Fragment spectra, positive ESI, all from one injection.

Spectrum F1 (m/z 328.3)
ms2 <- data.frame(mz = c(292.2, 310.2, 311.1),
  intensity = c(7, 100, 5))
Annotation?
Tentative composition C19H38NO3+. This spectrum alone may not be enough to confirm it. It comes off at 69.1 min. Energy setting: 35.

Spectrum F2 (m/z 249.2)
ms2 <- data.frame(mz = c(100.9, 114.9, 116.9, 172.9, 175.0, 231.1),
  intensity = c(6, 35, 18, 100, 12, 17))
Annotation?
Tentative composition C13H29O4+. This spectrum alone may not be enough to confirm it. It comes off at 69.4 min. Energy setting: 35.

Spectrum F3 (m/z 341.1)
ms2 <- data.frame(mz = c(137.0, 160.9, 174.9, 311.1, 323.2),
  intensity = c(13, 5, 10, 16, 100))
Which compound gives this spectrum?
Tentative composition C20H21O5+. This spectrum alone may not be enough to confirm it. The spectrum may be mixed. It comes off at 69.1 min. Energy setting: 35.

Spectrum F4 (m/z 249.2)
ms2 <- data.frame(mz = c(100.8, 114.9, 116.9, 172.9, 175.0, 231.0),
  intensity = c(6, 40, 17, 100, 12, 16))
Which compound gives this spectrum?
Tentative composition C13H29O4+. This spectrum alone may not be enough to confirm it. It comes off at 69.3 min. Energy setting: 35.

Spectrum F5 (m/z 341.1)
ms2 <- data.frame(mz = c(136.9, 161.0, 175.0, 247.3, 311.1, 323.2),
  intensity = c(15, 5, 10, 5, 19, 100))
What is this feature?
Tentative composition C20H21O5+. This spectrum alone may not be enough to confirm it. It comes off at 69.3 min. Energy setting: 35.

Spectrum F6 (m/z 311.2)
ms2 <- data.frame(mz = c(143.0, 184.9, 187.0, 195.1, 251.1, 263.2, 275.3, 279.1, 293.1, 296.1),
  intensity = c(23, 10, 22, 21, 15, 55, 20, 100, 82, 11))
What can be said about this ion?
Tentative composition C17H27O5+. This spectrum alone may not be enough to confirm it. It comes off at 69.4 min. Energy setting: 35.

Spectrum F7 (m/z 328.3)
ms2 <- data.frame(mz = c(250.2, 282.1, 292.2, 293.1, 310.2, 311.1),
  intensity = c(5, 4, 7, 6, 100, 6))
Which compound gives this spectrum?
Tentative composition C19H38NO3+. This spectrum alone may not be enough to confirm it. It comes off at 69.3 min. Energy setting: 35.

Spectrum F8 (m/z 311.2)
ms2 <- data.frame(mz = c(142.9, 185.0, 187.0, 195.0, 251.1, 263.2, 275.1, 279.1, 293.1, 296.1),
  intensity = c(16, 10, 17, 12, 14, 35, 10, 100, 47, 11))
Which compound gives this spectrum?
Tentative composition C17H27O5+. This spectrum alone may not be enough to confirm it. It comes off at 69.3 min. Energy setting: 35.

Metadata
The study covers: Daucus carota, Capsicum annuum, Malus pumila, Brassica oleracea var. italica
Acquired on: LTQ-FT (Thermo Fisher Scientific)
Run details: tissue: root; isolate: KDRI2022_SE62_KP004; organism: Daucus carota
Study: LC-MS analysis of 15 vegetables and fruits
Repository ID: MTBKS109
